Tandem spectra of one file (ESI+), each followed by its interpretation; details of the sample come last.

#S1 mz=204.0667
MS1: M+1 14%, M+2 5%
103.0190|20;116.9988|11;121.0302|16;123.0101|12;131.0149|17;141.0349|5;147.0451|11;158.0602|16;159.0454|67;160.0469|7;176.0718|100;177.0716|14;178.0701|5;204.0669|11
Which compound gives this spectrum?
Neutral losses: CO to 176.0718, CH3NO to 159.0454, CH2O2 to 158.0602. Tentative formulas, best first: C8H14NO3S+ (score 0.86, explains 53%). If C8H14NO3S+: peaks explained: 176.0718 C7H14NO2S+, 159.0454 C7H11O2S+, 141.0349 C7H9OS+, 131.0149 C5H7O2S+, 123.0101 C3H7O3S+, 121.0302 C4H9O2S+, 116.9988 C4H5O2S+. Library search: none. RT 679 s. CE 14.

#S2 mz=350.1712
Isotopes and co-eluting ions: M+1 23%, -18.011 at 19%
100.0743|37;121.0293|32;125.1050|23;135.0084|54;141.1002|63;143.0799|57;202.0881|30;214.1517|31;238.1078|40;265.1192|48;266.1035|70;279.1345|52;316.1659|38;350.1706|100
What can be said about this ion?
Fragments with one fitting formula: 143.0799 C6H11N2O2+. No formula scored well. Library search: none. RT 679 s. CE 26.

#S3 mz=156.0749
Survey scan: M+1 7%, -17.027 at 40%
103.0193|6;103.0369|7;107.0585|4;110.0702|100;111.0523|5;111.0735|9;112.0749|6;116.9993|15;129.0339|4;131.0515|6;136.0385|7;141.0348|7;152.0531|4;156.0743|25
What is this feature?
[M+H]+ of C6H9N3O2, probably histidine, NC(Cc1c[nH]cn1)C(=O)O. Class: Carboxylic acids and derivatives. Confidence 0.89. RT 680 s. CE 10.
Fragment ions: 156.0743 C6H10N3O2+ (precursor); 110.0702 C5H8N3+ histidine immonium
Chance of each structure for C6H9N3O2 [M+H]+: histidine, NC(Cc1c[nH]cn1)C(=O)O: 0.89; none of these: 0.11

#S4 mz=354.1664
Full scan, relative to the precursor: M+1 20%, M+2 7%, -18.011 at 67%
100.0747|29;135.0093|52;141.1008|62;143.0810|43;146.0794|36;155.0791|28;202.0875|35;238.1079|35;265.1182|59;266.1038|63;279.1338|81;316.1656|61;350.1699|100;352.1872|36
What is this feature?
Neutral losses: C2H5NO2 to 279.1338. Fragments with one fitting formula: 146.0794 C6H12NO3+. No formula scored well. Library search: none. RT 681 s. CE 26.

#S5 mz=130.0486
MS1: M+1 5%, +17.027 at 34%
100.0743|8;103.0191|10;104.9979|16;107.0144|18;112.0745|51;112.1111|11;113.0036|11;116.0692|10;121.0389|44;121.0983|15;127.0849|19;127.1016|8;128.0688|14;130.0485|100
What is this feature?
Tentative composition C5H8NO3+. RT 681 s. CE 8.

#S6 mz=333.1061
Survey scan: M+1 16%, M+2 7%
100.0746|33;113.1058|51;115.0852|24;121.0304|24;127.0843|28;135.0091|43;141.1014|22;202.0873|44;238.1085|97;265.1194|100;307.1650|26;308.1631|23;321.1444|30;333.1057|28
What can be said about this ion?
Fragments with one fitting formula: 141.1014 C7H13N2O+, 115.0852 C5H11N2O+, 113.1058 C6H13N2+. No formula scored well. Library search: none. RT 681 s. CE 24.

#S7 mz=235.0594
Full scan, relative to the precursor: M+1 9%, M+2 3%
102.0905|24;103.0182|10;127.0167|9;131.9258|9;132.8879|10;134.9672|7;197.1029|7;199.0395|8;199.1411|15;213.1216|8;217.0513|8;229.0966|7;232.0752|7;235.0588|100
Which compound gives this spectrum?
Neutral losses: C5H8O4 to 103.0182. No formula scored well. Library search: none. RT 684 s. CE 16.

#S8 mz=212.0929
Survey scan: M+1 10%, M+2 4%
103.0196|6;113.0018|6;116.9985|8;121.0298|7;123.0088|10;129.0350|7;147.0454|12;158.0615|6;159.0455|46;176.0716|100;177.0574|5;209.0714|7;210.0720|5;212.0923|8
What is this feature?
Neutral losses: 2 H2O to 176.0716. Tentative formulas, best first: C7H18NO4S+ (score 0.53, explains 53%). If C7H18NO4S+: fragments: 177.0574 C7H13O3S+, 176.0716 C7H14NO2S+, 159.0455 C7H11O2S+, 158.0615 C7H12NOS+, 147.0454 C6H11O2S+, 129.0350 C6H9OS+, 116.9985 C4H5O2S+, 103.0196 C4H7OS+. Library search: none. RT 684 s. CE 14.5.

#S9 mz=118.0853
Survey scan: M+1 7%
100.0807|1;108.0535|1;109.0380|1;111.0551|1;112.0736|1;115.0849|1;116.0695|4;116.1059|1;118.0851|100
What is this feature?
Tentative composition C5H12NO2+. RT 684 s. CE 7.

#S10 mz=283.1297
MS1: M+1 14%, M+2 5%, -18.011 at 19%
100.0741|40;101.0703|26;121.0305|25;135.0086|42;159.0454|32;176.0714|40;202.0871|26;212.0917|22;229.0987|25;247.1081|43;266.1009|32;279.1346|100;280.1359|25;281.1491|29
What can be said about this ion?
Likely metal adduct ion. Confidence 0.54. RT 685 s. CE 20.

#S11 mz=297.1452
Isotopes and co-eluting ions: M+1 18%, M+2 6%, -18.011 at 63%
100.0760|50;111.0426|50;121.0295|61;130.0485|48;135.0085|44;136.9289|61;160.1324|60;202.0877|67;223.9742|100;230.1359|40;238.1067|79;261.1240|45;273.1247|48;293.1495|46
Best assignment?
Neutral losses: 2 H2O to 261.1240. Fragments with one fitting formula: 160.1324 C8H18NO2+. No formula scored well. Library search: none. RT 685 s. CE 21.

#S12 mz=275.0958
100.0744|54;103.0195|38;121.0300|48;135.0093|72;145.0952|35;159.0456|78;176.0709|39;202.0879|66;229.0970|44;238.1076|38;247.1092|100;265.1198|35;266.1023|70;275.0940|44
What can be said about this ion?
Fragments with one fitting formula: 145.0952 C6H13N2O2+. No formula scored well. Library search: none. RT 686 s. CE 20.

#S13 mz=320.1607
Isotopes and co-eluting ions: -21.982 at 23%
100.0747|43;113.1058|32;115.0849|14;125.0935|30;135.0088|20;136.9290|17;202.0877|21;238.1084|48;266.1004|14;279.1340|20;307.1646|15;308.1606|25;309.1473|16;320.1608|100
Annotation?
Fragments with one fitting formula: 115.0849 C5H11N2O+, 113.1058 C6H13N2+. No formula scored well. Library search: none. RT 689 s. CE 23.

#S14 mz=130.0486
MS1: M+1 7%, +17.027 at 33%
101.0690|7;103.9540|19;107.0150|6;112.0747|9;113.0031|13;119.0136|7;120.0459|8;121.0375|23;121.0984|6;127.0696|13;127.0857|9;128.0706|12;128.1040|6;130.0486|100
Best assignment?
Tentative composition C5H8NO3+. RT 690 s. CE 8.

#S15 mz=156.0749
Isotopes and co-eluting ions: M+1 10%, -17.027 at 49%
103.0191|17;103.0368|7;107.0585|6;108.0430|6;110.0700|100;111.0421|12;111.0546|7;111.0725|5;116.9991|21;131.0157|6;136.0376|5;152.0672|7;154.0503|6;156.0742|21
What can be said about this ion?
[M+H]+ of C6H9N3O2, probably histidine, NC(Cc1c[nH]cn1)C(=O)O. Confidence 0.88. RT 690 s. CE 10.
Fragment ions: 156.0742 C6H10N3O2+ (precursor); 111.0546 C5H7N2O+ loss of CH3NO; 111.0421 C4H5N3O+•; 110.0700 C5H8N3+ histidine immonium
Chance of each structure for C6H9N3O2 [M+H]+: histidine, NC(Cc1c[nH]cn1)C(=O)O: 0.88; none of these: 0.12

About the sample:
Species: Homo sapiens
MS platform: Agilent 6550 QTOF
Clinical group: unexplained infertility
Method: HILIC positive mode
Material: follicular fluid
Sample metadata: fertility status: UI; sample source: Follicular fluid
Study: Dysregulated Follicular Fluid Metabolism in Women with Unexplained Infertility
